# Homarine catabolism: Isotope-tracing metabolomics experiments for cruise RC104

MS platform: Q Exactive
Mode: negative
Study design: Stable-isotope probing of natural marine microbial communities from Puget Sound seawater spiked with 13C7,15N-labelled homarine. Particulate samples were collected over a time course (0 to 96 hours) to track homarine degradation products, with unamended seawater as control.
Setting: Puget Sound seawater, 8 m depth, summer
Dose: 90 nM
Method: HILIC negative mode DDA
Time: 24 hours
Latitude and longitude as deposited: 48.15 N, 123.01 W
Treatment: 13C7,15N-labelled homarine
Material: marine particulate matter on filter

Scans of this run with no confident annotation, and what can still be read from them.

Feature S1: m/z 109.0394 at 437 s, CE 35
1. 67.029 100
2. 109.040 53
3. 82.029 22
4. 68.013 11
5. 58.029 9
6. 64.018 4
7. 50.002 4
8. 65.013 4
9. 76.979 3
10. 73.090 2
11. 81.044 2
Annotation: Precursor loses HCN to 82.029, C2H2O to 67.029. Low-mass fragments fit 82.029 C4H4NO-, 68.013 C3H2NO-, 67.029 C3H3N2-.

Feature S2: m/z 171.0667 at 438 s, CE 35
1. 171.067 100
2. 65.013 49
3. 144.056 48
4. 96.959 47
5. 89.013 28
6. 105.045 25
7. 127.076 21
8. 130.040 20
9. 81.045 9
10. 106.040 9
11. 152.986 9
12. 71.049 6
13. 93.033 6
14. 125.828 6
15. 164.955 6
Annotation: Best ion formula, uncertain: C9H7N4-. The call may need more than this one scan.
Chance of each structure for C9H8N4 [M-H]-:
2-(2-phenylhydrazinyl)propanedinitrile, N#CC(C#N)NNc1ccccc1, p=14%
CC(CC(C#N)C#N)C(C#N)C#N (in silico), p=5%
2-ethylpropane-1,1,3,3-tetracarbonitrile, CCC(C(C#N)C#N)C(C#N)C#N, p=4%
something else, p=77%
Peak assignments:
m/z 65.013 C3HN2- (loss of C6H6N2)
m/z 93.033 C4H3N3-•
m/z 105.045 C6H5N2- (loss of C3H2N2)
m/z 106.040 C5H4N3- (loss of C4H3N)
m/z 130.040 C7H4N3- (loss of C2H3N)
m/z 144.056 C8H6N3- (loss of HCN)
m/z 171.067 precursor

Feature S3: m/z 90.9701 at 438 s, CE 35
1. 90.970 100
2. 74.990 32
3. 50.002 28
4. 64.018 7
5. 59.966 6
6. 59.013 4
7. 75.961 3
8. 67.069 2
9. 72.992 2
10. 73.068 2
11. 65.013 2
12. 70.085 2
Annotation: No confident match or formula. The spectrum may be mixed.

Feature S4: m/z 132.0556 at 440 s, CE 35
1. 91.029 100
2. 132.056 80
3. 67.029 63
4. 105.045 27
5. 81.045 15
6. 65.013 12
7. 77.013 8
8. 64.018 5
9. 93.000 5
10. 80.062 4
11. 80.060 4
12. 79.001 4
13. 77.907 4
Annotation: Precursor loses HCN to 105.045. Low-mass fragments fit 105.045 C6H5N2-, 91.029 C5H3N2-.

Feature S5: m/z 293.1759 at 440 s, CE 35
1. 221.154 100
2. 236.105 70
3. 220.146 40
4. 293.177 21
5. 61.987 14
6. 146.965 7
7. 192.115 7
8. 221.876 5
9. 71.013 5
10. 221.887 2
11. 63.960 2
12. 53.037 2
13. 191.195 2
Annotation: Ion formula C17H25O4-; adduct and structure open. This scan alone may not settle the call.

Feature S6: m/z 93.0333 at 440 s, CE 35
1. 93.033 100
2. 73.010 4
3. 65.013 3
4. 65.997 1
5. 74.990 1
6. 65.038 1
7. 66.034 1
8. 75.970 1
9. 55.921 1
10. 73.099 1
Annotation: Precursor loses CO to 65.038. Low-mass fragments fit 65.038 C5H5-.

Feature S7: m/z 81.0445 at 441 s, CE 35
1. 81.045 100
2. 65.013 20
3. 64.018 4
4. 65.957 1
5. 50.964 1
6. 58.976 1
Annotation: Precursor loses NH3 to 64.018. Low-mass fragments fit 64.018 C4H2N-.

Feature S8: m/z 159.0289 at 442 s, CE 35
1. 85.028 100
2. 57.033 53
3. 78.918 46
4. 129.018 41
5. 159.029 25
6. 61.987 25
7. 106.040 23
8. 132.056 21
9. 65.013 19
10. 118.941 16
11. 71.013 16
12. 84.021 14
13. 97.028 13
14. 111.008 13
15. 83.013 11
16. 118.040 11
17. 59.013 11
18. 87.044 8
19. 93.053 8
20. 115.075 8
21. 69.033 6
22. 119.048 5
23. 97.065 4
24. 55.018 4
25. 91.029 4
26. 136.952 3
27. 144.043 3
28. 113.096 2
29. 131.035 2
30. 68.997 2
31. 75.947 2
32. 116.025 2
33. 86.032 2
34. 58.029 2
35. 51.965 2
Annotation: Best ion formula, uncertain: C6H7O5-.
Peak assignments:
m/z 57.033 C3H5O- (loss of C3H2O4)
m/z 59.013 C2H3O2- (loss of C4H4O3)
m/z 69.033 C4H5O- (loss of C2H2O4)
m/z 71.013 C3H3O2- (loss of C3H4O3)
m/z 83.013 C4H3O2- (loss of C2H4O3)
m/z 85.028 C4H5O2- (loss of C2H2O3)
m/z 87.044 C4H7O2- (loss of C2O3)
m/z 97.028 C5H5O2- (loss of CH2O3)
m/z 111.008 C5H3O3- (loss of CH4O2)
m/z 129.018 C5H5O4- (loss of CH2O)
m/z 159.029 precursor

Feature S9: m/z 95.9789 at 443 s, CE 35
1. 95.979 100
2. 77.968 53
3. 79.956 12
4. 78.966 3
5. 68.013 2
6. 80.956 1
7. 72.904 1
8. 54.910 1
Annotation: Likely inorganic or metal-containing ion. The spectrum may be mixed.

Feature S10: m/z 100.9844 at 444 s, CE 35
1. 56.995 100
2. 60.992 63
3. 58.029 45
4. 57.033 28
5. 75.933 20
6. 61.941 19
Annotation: Precursor loses CO2 to 56.995.

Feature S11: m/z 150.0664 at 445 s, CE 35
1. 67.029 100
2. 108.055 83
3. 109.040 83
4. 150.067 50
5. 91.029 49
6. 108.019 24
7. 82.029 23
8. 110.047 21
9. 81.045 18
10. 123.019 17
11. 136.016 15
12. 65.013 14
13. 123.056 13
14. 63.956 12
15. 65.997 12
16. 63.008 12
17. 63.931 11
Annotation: Precursor loses C2H2O to 108.055, C3H6 to 108.019. Low-mass fragments fit 109.040 C5H5N2O-, 108.055 C5H6N3-, 108.019 C4H2N3O-, 91.029 C5H3N2-, 82.029 C4H4NO-, 81.045 C4H5N2-, 67.029 C3H3N2-.

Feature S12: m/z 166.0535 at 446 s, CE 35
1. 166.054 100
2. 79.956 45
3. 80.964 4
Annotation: Likely inorganic or metal-containing ion. This scan alone may not settle the call.

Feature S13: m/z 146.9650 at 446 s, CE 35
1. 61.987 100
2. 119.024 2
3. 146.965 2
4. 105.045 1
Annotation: Likely inorganic or metal-containing ion. This scan alone may not settle the call.

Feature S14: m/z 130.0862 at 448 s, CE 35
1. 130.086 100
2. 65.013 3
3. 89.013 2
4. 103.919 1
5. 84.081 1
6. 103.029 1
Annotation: Precursor loses CH2O2 to 84.081. Low-mass fragments fit 84.081 C5H10N-.

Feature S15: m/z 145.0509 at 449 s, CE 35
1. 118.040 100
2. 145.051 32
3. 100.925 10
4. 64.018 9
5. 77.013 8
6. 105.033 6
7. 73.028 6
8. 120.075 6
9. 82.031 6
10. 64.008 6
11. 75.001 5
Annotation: Ion C7H5N4-, likely [M-H]- of C7H6N4; structure open.
Peak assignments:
m/z 64.018 C4H2N- (loss of C3H3N3)
m/z 77.013 C4HN2- (loss of C3H4N2)
m/z 118.040 C6H4N3- (loss of HCN)
m/z 145.051 precursor
